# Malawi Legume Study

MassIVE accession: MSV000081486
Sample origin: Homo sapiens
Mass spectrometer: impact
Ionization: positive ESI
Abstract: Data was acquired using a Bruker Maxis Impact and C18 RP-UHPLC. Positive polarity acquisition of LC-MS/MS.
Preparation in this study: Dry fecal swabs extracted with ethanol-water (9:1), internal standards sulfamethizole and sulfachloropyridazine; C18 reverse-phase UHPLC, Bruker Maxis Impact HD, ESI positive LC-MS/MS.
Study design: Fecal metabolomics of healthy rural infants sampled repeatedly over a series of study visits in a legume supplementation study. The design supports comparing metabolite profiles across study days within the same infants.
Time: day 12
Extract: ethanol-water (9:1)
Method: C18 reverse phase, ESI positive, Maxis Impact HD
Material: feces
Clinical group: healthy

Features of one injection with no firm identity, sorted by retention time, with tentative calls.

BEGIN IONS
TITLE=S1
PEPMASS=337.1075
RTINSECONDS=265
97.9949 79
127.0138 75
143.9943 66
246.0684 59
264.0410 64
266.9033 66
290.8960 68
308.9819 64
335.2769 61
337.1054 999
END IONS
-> Best ion formula, uncertain: C18H18NaO5+. This ion alone may not settle the call.

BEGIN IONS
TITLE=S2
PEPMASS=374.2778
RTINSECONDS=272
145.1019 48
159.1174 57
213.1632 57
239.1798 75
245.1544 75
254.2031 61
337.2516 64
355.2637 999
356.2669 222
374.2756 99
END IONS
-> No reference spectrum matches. Candidate ion formulas, none certain: C22H36N3O2+ (81% of fragment height). The first would be C22H35N3O2 as [M+H]+. If C22H36N3O2+: main product ions: 245.1544 C16H21O2+, 239.1798 C18H23+, 213.1632 C16H21+, 159.1174 C12H15+, 145.1019 C11H13+.

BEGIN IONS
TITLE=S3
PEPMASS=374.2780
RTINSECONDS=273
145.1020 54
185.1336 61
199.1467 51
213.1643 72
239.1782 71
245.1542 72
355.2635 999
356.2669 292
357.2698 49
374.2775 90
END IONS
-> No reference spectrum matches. Candidate ion formulas, none certain: C22H36N3O2+ (86% of fragment height). The first would be C22H35N3O2 as [M+H]+. If C22H36N3O2+: peaks explained: 245.1542 C16H21O2+, 239.1782 C18H23+, 213.1643 C16H21+, 199.1467 C15H19+, 185.1336 C14H17+, 145.1020 C11H13+.

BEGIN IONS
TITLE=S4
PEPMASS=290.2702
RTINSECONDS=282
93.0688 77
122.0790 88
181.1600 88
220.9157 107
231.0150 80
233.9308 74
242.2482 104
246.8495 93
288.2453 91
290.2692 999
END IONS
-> Best ion formula, uncertain: C16H36NO3+. A better scan would help confirm this.

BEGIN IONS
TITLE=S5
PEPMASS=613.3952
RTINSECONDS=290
127.1085 106
141.0192 159 C6H5O4+
177.0372 101
365.3171 155
366.3256 88
383.3316 999 C27H43O+
384.3345 284
401.3472 148
559.3583 125
577.3717 247 C33H53O8+
END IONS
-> Ion C33H57O10+, likely [M+H]+ of C33H56O10; structure open. Class: Steroids and steroid derivatives. Estimated probability 0.74.
Candidates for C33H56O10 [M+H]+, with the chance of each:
- cholestane-3,7,12,25-tetrol-3-glucuronide, CC(CCCC(C)(C)O)C1CCC2C3C(O)CC4CC(OC5OC(C(=O)O)C(O)C(O)C5O)CCC4(C)C3CC(O)C12C 0.21
- CC(CO)CCCC(C)C1CCC2C3C(O)CC4CC(OC5OC(C(=O)O)C(O)C(O)C5O)CCC4(C)C3CC(O)C12C (in silico) 0.03
- something else 0.76

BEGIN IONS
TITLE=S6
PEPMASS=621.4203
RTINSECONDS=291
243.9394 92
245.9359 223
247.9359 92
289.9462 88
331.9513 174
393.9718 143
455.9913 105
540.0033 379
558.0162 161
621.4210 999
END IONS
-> The ion is C30H62NaO11+. This ion alone may not settle the call. Much of the strong signal is not assigned to this ion.

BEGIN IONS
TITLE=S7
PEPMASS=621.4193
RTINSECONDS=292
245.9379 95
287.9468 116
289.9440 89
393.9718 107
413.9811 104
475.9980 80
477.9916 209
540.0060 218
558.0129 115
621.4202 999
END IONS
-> The ion is C30H62NaO11+. This ion alone may not settle the call.

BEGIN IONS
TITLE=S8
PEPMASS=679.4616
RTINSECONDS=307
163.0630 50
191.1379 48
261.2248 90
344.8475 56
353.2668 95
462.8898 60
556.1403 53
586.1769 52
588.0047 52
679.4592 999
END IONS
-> Best ion formula, uncertain: C33H68NaO12+. This ion alone may not settle the call.

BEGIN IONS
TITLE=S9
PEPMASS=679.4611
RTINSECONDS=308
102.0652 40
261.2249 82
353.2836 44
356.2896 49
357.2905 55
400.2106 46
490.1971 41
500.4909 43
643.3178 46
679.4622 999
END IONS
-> Best ion formula, uncertain: C33H68NaO12+. This ion alone may not settle the call.

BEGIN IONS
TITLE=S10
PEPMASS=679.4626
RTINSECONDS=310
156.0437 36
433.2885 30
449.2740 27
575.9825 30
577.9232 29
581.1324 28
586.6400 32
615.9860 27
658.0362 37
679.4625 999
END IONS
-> Best ion formula, uncertain: C33H68NaO12+. This ion alone may not settle the call.

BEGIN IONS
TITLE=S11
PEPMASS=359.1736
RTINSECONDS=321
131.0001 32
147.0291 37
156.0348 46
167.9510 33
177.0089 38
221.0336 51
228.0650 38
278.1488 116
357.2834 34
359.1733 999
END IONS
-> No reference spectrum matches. No formula scored well.

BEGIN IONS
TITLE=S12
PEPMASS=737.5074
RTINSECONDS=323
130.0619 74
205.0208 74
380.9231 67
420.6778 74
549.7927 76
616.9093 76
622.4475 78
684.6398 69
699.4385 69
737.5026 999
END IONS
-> Best ion formula, uncertain: C36H74NaO13+. This ion alone may not settle the call.

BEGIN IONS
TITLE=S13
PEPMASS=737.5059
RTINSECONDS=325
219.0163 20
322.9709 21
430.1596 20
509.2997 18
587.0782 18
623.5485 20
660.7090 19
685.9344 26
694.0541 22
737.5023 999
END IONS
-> Best ion formula, uncertain: C36H74NaO13+. This ion alone may not settle the call.

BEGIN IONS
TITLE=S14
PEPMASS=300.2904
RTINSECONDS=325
95.0872 68
148.0160 66
156.0620 79
211.2025 95
248.9489 66
252.2438 64
264.2761 61
282.0824 116
282.2805 999 C18H36NO+
283.2790 182
END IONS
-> Ion C18H38NO2+, likely [M+H]+ of C18H37NO2; structure open. Estimated probability 0.86.

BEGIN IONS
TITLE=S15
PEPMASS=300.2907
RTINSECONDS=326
83.0863 108 C6H11+
84.0881 114
97.1006 151 C7H13+
141.1510 105
252.2665 163
260.2778 99
279.9852 114
282.2781 999 C18H36NO+
283.2845 287
300.2939 216
END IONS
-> Ion C18H38NO2+, likely [M+H]+ of C18H37NO2; structure open. Estimated probability 0.87.

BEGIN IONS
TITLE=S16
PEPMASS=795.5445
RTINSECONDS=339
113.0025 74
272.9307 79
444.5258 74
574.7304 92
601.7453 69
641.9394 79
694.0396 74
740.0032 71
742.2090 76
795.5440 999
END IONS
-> Best ion formula, uncertain: C39H80NaO14+. This ion alone may not settle the call.

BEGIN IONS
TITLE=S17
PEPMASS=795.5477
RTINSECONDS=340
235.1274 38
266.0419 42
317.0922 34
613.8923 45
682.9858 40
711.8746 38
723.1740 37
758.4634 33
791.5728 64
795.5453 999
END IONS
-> Best ion formula, uncertain: C43H81NaO9P+. This ion alone may not settle the call.

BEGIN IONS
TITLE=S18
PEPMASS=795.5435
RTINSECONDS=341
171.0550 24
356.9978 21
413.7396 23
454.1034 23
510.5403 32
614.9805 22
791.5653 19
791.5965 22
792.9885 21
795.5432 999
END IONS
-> Best ion formula, uncertain: C39H80NaO14+. This ion alone may not settle the call.

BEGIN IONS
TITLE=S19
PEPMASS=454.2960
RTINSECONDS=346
81.0695 56 C6H9+
157.0817 54
215.0294 54
216.0651 61
313.2209 73
313.2759 999 C19H37O3+
314.2739 197
315.2849 93
436.2671 59
454.2906 198 C21H45NO7P+ (precursor)
END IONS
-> Best ion formula, uncertain: C21H45NO7P+. Class: Glycerophospholipids. Estimated probability 0.57.

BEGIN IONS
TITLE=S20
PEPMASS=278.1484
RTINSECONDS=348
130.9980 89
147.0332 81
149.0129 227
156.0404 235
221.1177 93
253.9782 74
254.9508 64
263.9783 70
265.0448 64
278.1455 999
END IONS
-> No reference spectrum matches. No formula scored well.

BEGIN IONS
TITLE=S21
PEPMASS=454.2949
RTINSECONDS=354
198.0566 32
216.0642 43
282.2812 81 C18H36NO+
313.2740 999 C19H37O3+
314.2809 154
315.2781 63
393.2485 36
436.2831 212 C21H43NO6P+
437.2830 59
454.2964 417 C21H45NO7P+ (precursor)
END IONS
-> Tentatively the lipid LPE 16:0 (C21H44NO7P, [M+H]+). Estimated probability 0.60.

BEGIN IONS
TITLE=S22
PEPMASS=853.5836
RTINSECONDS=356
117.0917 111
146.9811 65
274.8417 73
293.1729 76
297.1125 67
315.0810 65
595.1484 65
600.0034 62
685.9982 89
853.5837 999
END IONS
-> The ion is C42H86NaO15+. This ion alone may not settle the call.

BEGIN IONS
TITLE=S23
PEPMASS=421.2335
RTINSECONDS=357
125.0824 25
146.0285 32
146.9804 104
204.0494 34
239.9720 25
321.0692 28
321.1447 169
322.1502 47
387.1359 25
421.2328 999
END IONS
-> Tentatively Tri(butoxyethyl)phosphate, CCCCOCCOP(=O)(OCCOCCCC)OCCOCCCC (C18H39O7P, [M+Na]+).

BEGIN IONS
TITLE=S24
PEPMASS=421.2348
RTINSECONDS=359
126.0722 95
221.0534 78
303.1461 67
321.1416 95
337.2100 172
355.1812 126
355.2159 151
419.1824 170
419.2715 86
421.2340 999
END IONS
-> The ion is C18H39NaO7P+. A better scan would help confirm this.

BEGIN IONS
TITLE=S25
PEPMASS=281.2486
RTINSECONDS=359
83.0864 869 C6H11+
95.0862 659 C7H11+
97.1004 767 C7H13+
111.1173 650 C8H15+
121.0992 297
125.1336 328 C9H17+
133.1032 399
245.2269 748 C18H29+
263.2368 999 C18H31O+
264.2436 340
END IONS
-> Ion C18H33O2+, likely [M+H]+ of C18H32O2; structure open. Estimated probability 0.82.

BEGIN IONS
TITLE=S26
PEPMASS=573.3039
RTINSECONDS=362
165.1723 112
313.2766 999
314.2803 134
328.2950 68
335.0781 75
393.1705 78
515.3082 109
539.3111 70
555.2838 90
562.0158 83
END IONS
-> Best ion formula, uncertain: C25H50O12P+.

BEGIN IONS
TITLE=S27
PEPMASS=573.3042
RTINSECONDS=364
187.0858 64
261.0318 69
313.2747 999 C19H37O3+
314.2847 226
315.2838 80
393.2388 104 C19H38O6P+
537.2701 67
538.2744 58
555.3130 69
556.3034 82
END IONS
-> Tentatively the lipid LPI 16:0 (C25H49O12P, [M+H]+). Estimated probability 0.58.

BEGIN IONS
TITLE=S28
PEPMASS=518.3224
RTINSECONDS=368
104.1076 215 C5H14NO+
146.9832 242 C4H4O4P+
275.1551 265
293.1710 141
457.3323 138
459.2493 747 C21H41NaO7P+
460.2614 205
515.3242 459
516.3251 438
518.3247 999 C24H50NNaO7P+ (precursor)
END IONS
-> Best ion formula, uncertain: C24H50NNaO7P+. Class: Glycerophospholipids. Estimated probability 0.80.

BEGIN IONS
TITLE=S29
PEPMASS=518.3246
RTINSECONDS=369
104.1069 443 C5H14NO+
184.0759 96 C12H10NO+
185.0821 94 C9H13O4+
269.1226 62
313.2712 91
459.2504 690 C21H41NaO7P+
460.2494 148
515.3180 395
516.3187 99
518.3246 999
END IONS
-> Probably LPC 16:0, C24H50NO7P, as [M+Na]+. Estimated probability 0.74.

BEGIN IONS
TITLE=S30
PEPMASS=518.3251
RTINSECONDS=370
104.1066 382 C5H14NO+
146.9809 48 C2H5NaO4P+
184.0752 54 C12H10NO+
313.2773 111
459.2515 395 C21H41NaO7P+
460.2498 102
515.3178 146
515.8229 80
516.3143 73
518.3233 999 C24H50NNaO7P+ (precursor)
END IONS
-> Tentatively the lipid LPC 16:0 (C24H50NO7P, [M+Na]+). Estimated probability 0.63.

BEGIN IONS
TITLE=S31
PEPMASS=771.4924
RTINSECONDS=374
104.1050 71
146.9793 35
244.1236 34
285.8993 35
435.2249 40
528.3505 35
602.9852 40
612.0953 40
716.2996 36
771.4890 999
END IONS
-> Best ion formula, uncertain: C40H72N2O10P+. A better scan would help confirm this.

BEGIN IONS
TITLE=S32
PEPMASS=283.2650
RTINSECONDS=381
85.1020 439 C6H13+
95.0853 469 C7H11+
97.1026 544
139.1109 351 C9H15O+
149.1312 299
163.1526 262
167.1441 299 C11H19O+
195.1751 257 C13H23O+
247.2428 980 C18H31+
265.2546 999 C18H33O+
END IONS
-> Ion C18H35O2+, likely [M+H]+ of C18H34O2; structure open. Estimated probability 0.71.

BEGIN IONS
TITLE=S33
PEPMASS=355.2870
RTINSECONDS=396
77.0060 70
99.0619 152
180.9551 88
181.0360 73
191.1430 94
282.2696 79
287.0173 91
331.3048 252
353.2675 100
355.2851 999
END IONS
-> Best ion formula, uncertain: C21H39O4+. A better scan would help confirm this.

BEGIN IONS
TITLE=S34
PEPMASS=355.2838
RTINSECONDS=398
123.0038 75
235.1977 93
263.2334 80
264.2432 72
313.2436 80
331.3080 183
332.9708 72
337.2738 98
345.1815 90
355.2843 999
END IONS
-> Best ion formula, uncertain: C21H39O4+.
